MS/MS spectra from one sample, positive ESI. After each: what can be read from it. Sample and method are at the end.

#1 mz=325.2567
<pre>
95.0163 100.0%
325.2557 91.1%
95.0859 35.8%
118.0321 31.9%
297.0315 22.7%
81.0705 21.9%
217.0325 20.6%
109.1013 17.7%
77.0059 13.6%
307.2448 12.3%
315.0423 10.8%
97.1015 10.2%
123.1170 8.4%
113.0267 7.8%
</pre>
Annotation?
Best ion formula, uncertain: C20H37OS+. Another ion of the same compound would help confirm this. tR 13.1 min.

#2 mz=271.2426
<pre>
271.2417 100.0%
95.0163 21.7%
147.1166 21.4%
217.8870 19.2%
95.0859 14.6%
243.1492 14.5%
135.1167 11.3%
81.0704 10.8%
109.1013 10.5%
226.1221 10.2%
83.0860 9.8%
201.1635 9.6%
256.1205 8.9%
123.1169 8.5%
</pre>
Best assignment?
Best ion formula, uncertain: C20H31+. tR 13.1 min.
Peak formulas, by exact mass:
271.2417 precursor
201.1635 C15H21+ (C5H10 lost)
147.1166 C11H15+
135.1167 C10H15+
123.1169 C9H15+
109.1013 C8H13+
95.0859 C7H11+
83.0860 C6H11+
81.0704 C6H9+

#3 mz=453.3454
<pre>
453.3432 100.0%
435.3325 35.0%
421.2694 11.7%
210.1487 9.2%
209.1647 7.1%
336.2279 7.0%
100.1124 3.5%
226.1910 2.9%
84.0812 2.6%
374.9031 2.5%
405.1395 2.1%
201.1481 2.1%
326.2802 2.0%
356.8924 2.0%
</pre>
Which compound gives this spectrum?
Low-mass fragments fit 100.1124 C6H14N+, 84.0812 C5H10N+. No formula scored well. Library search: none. tR 13.1 min.

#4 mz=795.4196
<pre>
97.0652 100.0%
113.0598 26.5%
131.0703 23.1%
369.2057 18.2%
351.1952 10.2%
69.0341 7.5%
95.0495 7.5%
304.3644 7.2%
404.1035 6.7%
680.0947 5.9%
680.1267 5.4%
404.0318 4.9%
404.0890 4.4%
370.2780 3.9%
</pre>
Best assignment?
Ion C41H63O15+, likely [M+H]+ of C41H62O15; structure open. Likely class: Steroids and steroid derivatives. tR 13.2 min.
Peak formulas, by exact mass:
369.2057 C23H29O4+
351.1952 C23H27O3+
131.0703 C6H11O3+
113.0598 C6H9O2+
97.0652 C6H9O+
95.0495 C6H7O+
69.0341 C4H5O+

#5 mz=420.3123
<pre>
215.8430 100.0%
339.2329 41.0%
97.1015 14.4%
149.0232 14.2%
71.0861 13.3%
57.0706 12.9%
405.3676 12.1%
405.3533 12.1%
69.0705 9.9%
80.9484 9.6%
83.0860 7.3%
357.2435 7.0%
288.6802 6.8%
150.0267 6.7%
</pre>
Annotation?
Best ion formula, uncertain: C25H42NO4+. Much of the strong signal is not assigned to this ion. tR 13.2 min.

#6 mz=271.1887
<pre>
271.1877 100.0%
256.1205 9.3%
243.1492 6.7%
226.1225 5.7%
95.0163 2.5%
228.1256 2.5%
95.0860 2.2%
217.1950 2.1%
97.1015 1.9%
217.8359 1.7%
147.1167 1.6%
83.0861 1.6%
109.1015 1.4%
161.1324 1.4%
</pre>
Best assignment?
No formula scored well. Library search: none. tR 13.2 min.

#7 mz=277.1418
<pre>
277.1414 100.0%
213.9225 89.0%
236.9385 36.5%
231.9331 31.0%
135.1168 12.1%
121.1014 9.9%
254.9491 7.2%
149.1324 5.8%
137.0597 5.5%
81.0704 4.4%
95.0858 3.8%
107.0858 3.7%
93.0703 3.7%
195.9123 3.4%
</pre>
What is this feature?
Best ion formula, uncertain: C14H22NaO4+. This spectrum alone may not be enough to confirm it. tR 13.2 min.

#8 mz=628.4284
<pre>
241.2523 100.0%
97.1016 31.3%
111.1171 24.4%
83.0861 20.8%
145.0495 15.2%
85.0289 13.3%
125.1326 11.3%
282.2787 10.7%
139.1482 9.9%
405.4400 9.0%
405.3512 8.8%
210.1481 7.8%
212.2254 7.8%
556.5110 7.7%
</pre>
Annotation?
Low-mass fragments fit 139.1482 C10H19+, 125.1326 C9H17+, 111.1171 C8H15+, 97.1016 C7H13+, 85.0289 C4H5O2+, 83.0861 C6H11+. No formula scored well. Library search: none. tR 13.3 min.

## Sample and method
Organism or sample type: Euploea core
Mass spectrometer: Q Exactive
Study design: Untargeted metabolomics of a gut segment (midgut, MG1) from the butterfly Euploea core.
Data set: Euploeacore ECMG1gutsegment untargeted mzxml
Keywords: euploea core
Accession: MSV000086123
